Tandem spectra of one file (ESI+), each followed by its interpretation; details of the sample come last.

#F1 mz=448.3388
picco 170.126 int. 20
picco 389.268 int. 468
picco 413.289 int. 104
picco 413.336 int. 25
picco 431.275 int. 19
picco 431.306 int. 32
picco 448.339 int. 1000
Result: Ion formula probably C25H47NNaO4+. Class: Fatty Acyls. Another ion of the same compound would help confirm this. Retention time: 103 s.
Fragment ions: 389.268 = C22H38NaO4+ | 448.339 = C25H47NNaO4+ (precursor)

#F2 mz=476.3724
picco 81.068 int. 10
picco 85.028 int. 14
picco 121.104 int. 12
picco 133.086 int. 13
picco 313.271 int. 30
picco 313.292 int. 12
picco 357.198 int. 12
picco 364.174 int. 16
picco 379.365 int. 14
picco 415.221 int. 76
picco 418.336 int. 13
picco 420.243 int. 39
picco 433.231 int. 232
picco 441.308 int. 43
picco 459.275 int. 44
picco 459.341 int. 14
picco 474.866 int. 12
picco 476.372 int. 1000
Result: Low-mass fragments fit 133.086 C6H13O3+, 85.028 C4H5O2+. Retention time: 104 s.

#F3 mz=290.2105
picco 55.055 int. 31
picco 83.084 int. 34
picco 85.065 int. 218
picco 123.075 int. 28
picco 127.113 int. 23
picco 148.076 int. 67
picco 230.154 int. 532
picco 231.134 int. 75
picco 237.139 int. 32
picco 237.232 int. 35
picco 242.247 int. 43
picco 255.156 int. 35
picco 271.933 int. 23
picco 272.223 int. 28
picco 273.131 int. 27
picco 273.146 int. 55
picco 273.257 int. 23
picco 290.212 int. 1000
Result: Tentative formulas, best first: C18H28NO2+ (33% of fragment height). Low-mass fragments fit 85.065 C5H9O+. Retention time: 105 s.

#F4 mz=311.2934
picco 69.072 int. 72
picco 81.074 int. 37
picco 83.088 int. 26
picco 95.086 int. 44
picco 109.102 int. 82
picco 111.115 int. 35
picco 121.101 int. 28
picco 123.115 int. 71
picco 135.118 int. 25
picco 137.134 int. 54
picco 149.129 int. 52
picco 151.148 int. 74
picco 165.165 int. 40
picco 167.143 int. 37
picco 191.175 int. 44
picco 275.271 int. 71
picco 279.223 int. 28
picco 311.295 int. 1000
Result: The ion is C20H39O2+. Retention time: 106 s.

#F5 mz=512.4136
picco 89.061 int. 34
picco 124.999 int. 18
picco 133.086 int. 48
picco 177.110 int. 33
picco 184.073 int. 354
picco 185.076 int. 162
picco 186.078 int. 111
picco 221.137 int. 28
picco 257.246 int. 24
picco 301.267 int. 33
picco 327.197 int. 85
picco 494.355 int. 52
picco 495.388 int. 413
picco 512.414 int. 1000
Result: Mass differences fit NH3 to 495.388. Low-mass fragments fit 133.086 C6H13O3+. Retention time: 106 s.

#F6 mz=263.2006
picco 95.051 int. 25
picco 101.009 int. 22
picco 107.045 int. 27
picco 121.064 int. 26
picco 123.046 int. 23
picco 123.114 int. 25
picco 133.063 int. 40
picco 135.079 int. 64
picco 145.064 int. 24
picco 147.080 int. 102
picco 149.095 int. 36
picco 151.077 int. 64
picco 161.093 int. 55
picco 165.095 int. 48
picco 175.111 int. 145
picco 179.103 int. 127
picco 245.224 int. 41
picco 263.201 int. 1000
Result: The ion is C17H27O2+. A better scan would help confirm this. Retention time: 108 s.

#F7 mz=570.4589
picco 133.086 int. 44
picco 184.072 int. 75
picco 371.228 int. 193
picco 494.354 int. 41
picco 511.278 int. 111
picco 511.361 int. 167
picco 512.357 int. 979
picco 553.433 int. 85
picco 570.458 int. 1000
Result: Likely formula C29H60O9 ([M+NH4]+, ion C29H64NO9+). Retention time: 114 s.

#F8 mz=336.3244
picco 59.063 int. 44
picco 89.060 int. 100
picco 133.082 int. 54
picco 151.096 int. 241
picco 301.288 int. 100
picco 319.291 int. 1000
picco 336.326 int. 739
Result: Ion formula probably C22H42NO+. A better scan would help confirm this. Much of the strong signal is not assigned to this ion. Retention time: 116 s.

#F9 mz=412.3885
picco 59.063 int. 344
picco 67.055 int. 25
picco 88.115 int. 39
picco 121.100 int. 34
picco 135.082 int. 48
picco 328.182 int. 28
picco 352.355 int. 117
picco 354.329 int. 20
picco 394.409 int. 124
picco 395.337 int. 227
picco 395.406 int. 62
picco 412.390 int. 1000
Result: Low-mass fragments fit 121.100 C9H13+, 67.055 C5H7+. Retention time: 116 s.

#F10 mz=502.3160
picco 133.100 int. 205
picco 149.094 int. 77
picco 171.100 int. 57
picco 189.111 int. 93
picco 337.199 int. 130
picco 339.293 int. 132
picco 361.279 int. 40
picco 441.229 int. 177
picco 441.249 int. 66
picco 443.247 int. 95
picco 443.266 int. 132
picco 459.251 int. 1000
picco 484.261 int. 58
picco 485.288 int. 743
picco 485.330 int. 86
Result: Ion formula probably C29H44NO6+. Another ion of the same compound would help confirm this. Retention time: 117 s.
Fragment ions: 133.100 = C10H13+ | 189.111 = C9H17O4+ | 337.199 = C19H29O5+ | 339.293 = C24H37N+• | 443.266 = C26H37NO5+• | 485.288 = C29H41O6+

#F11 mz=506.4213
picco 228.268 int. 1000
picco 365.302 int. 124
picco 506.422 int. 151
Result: Ion formula probably C31H56NO4+. A better scan would help confirm this. Retention time: 117 s.
Fragment ions: 228.268 = C15H34N+ | 506.422 = C31H56NO4+ (precursor)

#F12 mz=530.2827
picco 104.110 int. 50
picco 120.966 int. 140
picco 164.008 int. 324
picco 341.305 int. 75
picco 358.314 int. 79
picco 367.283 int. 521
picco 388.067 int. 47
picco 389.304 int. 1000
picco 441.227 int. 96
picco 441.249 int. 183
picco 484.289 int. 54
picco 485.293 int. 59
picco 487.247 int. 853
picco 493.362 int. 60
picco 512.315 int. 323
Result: Likely formula C24H46NO8P ([M+Na]+, ion C24H46NNaO8P+). Retention time: 117 s.
Fragment ions: 164.008 = C2H8NNaO4P+ | 341.305 = C21H41O3+ | 389.304 = C23H42NaO3+

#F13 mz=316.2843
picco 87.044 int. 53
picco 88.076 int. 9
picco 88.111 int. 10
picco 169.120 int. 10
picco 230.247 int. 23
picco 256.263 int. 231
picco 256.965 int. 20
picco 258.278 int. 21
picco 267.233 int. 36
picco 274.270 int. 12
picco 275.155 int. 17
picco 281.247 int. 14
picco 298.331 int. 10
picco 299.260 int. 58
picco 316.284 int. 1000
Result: Ion formula probably C18H38NO3+. Another ion of the same compound would help confirm this. Retention time: 118 s.
Fragment ions: 87.044 = C4H7O2+ | 88.076 = C4H10NO+ | 88.111 = C5H14N+ | 230.247 = C14H32NO+ | 256.263 = C16H34NO+ | 258.278 = C16H36NO+ | 281.247 = C18H33O2+ | 316.284 = C18H38NO3+ (precursor)

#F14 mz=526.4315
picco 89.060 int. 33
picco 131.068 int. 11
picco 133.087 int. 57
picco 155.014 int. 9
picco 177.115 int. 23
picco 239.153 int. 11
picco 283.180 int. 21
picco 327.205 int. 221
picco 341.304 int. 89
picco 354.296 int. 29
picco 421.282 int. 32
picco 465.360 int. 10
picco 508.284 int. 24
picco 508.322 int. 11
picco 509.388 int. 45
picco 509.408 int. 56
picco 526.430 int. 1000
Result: The ion is C27H60NO8+. A better scan would help confirm this. Retention time: 119 s.

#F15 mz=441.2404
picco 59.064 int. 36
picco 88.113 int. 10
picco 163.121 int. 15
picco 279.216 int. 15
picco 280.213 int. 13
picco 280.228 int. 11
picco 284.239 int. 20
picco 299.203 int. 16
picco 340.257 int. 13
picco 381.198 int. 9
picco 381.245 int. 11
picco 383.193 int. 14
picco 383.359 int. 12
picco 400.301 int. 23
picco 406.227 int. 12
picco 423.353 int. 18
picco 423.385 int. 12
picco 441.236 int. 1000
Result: Low-mass fragments fit 88.113 C5H14N+. Retention time: 132 s.

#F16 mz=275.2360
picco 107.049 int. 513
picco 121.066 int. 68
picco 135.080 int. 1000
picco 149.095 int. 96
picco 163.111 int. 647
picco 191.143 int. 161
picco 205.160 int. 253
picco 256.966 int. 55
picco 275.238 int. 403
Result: Tentative formulas, best first: C19H31O+ (54% of fragment height). Under C19H31O+: main product ions: 191.143 C13H19O+, 163.111 C11H15O+, 135.080 C9H11O+, 121.066 C8H9O+, 107.049 C7H7O+. Retention time: 134 s.

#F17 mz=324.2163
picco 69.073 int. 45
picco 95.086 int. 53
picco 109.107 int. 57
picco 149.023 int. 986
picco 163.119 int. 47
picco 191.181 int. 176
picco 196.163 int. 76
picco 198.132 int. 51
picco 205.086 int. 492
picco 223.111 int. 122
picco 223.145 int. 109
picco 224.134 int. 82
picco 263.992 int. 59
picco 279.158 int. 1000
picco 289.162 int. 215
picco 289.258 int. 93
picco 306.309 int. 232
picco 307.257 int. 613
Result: Mass differences fit C2H7N to 279.158. Low-mass fragments fit 95.086 C7H11+. Retention time: 134 s.

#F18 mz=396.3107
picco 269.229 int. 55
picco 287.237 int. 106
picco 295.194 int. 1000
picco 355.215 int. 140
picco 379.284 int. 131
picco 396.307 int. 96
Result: The ion is C23H42NO4+. Much of the strong signal is not assigned to this ion. Retention time: 135 s.

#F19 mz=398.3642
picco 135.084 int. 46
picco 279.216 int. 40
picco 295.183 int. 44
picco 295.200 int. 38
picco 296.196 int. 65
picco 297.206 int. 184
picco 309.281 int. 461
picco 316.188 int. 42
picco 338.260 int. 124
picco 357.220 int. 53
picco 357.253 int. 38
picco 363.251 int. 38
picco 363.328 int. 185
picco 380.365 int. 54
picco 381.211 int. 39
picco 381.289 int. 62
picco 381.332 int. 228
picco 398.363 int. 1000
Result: Ion formula probably C24H48NO3+. A better scan would help confirm this. Retention time: 135 s.

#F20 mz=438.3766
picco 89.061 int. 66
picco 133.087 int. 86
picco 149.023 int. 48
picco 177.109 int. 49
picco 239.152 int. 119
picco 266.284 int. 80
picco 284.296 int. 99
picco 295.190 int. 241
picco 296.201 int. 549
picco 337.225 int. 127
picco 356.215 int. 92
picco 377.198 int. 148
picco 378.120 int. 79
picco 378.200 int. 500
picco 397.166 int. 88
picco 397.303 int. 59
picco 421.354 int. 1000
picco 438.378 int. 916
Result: The ion is C23H52NO6+. A better scan would help confirm this. Retention time: 135 s.

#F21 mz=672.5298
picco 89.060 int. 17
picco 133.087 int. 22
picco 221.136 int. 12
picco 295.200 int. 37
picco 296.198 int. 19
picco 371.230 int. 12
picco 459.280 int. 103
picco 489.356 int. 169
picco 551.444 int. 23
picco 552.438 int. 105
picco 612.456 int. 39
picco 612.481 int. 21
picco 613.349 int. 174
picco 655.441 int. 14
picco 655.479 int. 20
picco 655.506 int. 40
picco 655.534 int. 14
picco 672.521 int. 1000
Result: Mass differences fit NH3 to 655.506. Low-mass fragments fit 89.060 C4H9O2+. Retention time: 136 s.

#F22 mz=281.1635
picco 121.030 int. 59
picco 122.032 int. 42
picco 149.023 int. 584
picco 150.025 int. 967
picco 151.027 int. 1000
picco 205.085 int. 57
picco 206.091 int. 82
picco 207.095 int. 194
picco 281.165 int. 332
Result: Ion formula probably C16H23O4+. The selected precursor is its M+2 isotope peak. Retention time: 136 s.

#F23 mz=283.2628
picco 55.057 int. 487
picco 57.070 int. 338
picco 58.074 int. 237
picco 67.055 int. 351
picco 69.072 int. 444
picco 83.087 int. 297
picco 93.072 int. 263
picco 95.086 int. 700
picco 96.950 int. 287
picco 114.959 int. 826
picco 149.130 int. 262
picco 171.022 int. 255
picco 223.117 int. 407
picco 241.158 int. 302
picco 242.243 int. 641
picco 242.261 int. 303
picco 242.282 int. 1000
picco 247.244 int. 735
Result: The ion is C18H35O2+. Retention time: 136 s.

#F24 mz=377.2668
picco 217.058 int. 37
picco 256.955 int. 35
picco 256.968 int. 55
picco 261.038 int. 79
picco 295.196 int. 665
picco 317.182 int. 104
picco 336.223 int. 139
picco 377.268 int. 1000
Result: Ion formula probably C21H38NaO4+. Another ion of the same compound would help confirm this. Retention time: 137 s.

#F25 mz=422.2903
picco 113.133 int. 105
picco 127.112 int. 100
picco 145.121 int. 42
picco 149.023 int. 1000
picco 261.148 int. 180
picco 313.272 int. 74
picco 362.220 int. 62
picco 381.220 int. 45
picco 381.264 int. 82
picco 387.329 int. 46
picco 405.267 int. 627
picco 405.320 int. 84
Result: Ion formula probably C24H40NO5+. Retention time: 137 s.
Fragment ions: 113.133 = C8H17+ | 127.112 = C8H15O+ | 149.023 = C8H5O3+ | 261.148 = C16H21O3+ | 313.272 = C19H37O3+ | 381.264 = C22H37O5+

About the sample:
Sample origin: Mus musculus
Study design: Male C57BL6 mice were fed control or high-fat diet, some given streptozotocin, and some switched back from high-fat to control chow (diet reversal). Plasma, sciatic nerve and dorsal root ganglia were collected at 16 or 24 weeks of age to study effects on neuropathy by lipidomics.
Run details: time: 24 weeks of age; strain: C57BL/6; material: sciatic nerve; treatment: high-fat diet, diet reversed to control
Study: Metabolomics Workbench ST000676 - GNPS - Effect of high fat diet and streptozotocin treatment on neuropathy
